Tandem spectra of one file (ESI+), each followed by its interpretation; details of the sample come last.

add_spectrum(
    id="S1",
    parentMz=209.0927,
    msms=[(70.066, 4.9, "C4H8N+"), (77.041, 7.9), (84.046, 18.3, "C4H6NO+"), (95.049, 8.7, "C6H7O+"), (105.034, 100.0, "C7H5O+"), (107.049, 5.1, "C7H7O+"), (117.071, 6.3, "C9H9+ (CH4N2O3 lost)"), (125.073, 11.9), (126.056, 10.5, "C6H8NO2+ (C4H5NO lost)"), (129.023, 5.7), (134.062, 10.5, "C8H8NO+ (C2H5NO2 lost)"), (145.064, 29.7), (146.063, 5.8), (149.060, 37.6, "C9H9O2+ (CH4N2O lost)"), (153.062, 4.8), (155.060, 14.7, "C10H7N2+ (3 H2O lost)"), (162.091, 13.6), (167.071, 8.1, "C9H11O3+ (CH2N2 lost)"), (181.094, 7.0)]
)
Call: Best ion formula, uncertain: C10H13N2O3+. Retention time: 0.4 min.
Structure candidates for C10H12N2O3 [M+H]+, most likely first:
- CN(CCOC(=O)c1ccccc1)N=O (in silico): 12%
- not listed: 88%

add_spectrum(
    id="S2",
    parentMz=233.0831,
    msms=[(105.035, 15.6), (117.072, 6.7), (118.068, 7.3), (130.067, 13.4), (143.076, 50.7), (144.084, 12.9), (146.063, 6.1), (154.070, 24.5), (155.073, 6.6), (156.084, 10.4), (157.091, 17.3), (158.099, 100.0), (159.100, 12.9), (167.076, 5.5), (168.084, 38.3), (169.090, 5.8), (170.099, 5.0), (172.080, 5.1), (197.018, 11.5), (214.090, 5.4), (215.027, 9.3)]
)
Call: Likely calcium adduct ion: CaC7H17N2O4+. Retention time: 1.9 min.

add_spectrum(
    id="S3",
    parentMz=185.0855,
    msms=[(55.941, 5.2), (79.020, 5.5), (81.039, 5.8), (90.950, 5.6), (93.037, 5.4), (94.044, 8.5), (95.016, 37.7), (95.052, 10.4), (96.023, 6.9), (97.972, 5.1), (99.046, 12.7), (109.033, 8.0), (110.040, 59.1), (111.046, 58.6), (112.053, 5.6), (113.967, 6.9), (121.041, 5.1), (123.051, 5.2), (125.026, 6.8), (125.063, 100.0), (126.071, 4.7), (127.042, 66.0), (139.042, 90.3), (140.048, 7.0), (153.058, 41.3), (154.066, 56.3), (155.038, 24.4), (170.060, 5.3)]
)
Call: Neutral losses: C2H4O2 to 125.063. Retention time: 2.2 min.

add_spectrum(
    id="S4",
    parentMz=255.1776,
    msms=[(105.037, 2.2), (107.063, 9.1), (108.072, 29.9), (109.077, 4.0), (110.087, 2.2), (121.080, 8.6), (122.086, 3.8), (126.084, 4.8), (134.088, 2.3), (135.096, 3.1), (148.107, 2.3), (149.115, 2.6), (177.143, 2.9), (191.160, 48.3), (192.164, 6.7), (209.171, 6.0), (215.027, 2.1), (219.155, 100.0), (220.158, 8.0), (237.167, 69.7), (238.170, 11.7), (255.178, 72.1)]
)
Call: Neutral losses: H2O to 237.167, 2 H2O to 219.155, CH2O2 + H2O to 191.160. Retention time: 2.5 min.

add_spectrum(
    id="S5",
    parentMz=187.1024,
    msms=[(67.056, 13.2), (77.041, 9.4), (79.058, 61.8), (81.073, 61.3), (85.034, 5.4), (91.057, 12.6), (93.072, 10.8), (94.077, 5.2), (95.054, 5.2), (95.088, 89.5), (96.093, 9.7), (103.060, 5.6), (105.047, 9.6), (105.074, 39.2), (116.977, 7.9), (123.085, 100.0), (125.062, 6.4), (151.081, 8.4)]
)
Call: Low-mass fragments fit 67.056 C5H7+. Retention time: 2.6 min.

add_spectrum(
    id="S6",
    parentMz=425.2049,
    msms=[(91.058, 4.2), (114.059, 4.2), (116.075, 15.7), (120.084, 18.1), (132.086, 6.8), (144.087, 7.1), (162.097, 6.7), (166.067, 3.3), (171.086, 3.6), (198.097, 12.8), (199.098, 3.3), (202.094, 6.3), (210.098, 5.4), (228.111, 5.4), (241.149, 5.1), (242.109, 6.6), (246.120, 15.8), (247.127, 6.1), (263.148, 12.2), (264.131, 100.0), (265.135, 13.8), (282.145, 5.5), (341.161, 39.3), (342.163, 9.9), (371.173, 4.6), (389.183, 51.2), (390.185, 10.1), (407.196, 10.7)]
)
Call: Neutral losses: H2O to 407.196, 2 H2O to 389.183. Retention time: 2.7 min.

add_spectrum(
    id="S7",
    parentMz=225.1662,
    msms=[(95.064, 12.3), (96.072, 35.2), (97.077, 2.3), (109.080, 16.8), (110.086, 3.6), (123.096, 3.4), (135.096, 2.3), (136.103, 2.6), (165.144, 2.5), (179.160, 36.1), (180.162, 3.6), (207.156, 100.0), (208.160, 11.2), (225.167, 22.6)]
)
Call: Neutral losses: H2O to 207.156, CH2O2 to 179.160. Retention time: 2.8 min.

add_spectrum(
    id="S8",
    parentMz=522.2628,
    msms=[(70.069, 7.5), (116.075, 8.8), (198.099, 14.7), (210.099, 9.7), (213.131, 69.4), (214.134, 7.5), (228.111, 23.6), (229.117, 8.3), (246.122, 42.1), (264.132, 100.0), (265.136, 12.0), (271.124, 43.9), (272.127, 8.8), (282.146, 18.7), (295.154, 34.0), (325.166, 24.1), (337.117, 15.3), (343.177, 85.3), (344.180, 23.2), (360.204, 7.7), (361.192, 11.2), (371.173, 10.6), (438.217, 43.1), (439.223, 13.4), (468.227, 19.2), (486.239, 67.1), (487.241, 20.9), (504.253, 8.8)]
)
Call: Neutral losses: 2 H2O to 486.239, 3 H2O to 468.227. Retention time: 3.0 min.

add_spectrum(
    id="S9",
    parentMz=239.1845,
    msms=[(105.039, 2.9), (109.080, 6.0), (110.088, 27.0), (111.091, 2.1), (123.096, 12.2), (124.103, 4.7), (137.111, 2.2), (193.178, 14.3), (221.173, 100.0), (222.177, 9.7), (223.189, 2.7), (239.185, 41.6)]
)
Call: Neutral losses: H2O to 221.173, CH2O2 to 193.178. Retention time: 3.1 min.

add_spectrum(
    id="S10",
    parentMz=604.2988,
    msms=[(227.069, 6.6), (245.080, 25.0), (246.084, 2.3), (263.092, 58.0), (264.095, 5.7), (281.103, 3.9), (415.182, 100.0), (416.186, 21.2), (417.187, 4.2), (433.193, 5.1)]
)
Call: Candidate ion formulas, none certain: C28H46NO13+ 0.20. Retention time: 3.5 min.

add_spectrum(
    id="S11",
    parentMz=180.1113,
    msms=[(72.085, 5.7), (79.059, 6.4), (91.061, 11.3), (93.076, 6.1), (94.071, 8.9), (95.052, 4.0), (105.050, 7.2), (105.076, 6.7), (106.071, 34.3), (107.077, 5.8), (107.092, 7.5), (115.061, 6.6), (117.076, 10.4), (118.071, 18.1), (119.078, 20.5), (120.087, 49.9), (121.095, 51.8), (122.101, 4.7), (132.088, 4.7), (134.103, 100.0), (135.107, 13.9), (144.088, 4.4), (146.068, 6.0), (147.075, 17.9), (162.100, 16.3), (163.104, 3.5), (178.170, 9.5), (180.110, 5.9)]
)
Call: Neutral losses: H2O to 162.100. Retention time: 3.7 min.

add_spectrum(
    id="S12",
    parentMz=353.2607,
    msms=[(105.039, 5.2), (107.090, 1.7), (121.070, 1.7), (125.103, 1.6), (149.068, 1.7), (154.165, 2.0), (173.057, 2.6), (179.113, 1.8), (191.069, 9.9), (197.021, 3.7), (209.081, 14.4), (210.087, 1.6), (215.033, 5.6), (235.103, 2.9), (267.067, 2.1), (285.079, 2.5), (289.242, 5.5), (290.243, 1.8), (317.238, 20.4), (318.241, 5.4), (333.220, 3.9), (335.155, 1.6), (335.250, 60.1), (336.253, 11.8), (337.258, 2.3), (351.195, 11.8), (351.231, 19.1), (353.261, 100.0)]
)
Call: Neutral losses: H2O to 335.250, 2 H2O to 317.238. Retention time: 3.9 min.

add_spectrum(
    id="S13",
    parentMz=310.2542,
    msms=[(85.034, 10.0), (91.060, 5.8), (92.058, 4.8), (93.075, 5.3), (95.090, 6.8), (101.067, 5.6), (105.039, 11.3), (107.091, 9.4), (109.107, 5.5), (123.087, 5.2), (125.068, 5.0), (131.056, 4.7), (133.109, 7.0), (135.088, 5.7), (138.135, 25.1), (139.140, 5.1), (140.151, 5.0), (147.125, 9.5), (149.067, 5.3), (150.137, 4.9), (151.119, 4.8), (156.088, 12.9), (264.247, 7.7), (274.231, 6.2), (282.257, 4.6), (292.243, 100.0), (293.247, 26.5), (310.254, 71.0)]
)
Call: Neutral losses: H2O to 292.243. Low-mass fragments fit 147.125 C5H15N4O+. Retention time: 4.1 min.

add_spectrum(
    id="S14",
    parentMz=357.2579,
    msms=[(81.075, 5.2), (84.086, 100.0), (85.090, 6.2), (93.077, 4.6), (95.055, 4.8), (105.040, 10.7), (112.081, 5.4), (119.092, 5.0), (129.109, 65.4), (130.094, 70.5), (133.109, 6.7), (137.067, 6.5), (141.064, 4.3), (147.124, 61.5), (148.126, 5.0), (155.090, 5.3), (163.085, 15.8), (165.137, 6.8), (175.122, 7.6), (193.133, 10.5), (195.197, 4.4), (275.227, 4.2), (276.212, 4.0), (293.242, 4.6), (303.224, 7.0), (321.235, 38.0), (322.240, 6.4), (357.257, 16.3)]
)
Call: Neutral losses: 2 H2O to 321.235. Low-mass fragments fit 147.124 C5H15N4O+. Retention time: 4.1 min.

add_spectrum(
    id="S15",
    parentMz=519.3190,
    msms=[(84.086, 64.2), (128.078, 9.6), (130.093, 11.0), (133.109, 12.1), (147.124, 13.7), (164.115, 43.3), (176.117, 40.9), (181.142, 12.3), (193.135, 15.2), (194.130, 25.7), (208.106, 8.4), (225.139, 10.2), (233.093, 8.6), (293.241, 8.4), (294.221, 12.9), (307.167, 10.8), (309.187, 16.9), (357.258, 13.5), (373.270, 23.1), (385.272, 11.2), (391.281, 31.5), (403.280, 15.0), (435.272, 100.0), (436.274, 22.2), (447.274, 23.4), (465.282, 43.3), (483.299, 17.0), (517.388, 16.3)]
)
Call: Neutral losses: 2 H2O to 483.299. Low-mass fragments fit 147.124 C5H15N4O+. Retention time: 4.1 min.

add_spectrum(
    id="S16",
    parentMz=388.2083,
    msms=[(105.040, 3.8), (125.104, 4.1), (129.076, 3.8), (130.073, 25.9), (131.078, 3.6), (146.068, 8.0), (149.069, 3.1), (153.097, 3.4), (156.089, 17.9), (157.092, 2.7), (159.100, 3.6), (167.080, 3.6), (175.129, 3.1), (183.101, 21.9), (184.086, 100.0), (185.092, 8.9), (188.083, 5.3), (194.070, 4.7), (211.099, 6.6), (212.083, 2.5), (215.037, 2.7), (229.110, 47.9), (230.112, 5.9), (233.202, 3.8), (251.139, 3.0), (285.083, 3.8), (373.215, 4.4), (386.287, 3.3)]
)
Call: Candidate ion formulas, none certain: C17H30N3O7+ 0.11. Retention time: 4.1 min.

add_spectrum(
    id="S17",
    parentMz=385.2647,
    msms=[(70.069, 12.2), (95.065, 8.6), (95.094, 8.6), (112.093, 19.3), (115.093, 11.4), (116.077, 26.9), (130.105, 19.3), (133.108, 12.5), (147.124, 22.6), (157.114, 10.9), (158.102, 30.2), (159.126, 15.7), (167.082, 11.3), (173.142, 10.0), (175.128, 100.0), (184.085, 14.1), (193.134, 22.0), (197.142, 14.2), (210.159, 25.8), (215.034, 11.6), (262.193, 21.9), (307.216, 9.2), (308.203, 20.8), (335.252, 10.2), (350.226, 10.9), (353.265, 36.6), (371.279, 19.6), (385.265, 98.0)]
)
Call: Neutral losses: H2O + NH3 to 350.226. Low-mass fragments fit 147.124 C5H15N4O+. Retention time: 4.2 min.

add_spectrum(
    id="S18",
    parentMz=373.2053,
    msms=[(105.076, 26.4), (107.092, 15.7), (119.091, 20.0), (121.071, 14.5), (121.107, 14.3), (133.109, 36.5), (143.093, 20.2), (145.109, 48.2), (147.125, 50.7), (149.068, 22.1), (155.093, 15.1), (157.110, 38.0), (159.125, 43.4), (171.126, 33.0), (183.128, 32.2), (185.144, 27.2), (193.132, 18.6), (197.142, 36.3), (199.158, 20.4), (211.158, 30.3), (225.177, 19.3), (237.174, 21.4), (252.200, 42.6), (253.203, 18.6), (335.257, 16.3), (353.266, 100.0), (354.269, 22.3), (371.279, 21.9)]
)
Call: Low-mass fragments fit 147.125 C5H15N4O+. Retention time: 4.2 min.

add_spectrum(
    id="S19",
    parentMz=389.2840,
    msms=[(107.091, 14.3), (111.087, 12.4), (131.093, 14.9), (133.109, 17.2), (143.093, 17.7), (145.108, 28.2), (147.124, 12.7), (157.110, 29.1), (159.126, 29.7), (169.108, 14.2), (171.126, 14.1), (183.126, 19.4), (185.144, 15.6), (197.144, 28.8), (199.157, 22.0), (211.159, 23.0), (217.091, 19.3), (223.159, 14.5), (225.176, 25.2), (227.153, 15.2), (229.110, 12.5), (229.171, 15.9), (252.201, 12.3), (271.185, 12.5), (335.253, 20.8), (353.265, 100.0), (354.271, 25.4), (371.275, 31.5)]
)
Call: Neutral losses: H2O to 371.275, 2 H2O to 353.265, 3 H2O to 335.253. Low-mass fragments fit 147.124 C5H15N4O+. Retention time: 4.2 min.

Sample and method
Source: Homo sapiens
MS platform: maXis
Preparation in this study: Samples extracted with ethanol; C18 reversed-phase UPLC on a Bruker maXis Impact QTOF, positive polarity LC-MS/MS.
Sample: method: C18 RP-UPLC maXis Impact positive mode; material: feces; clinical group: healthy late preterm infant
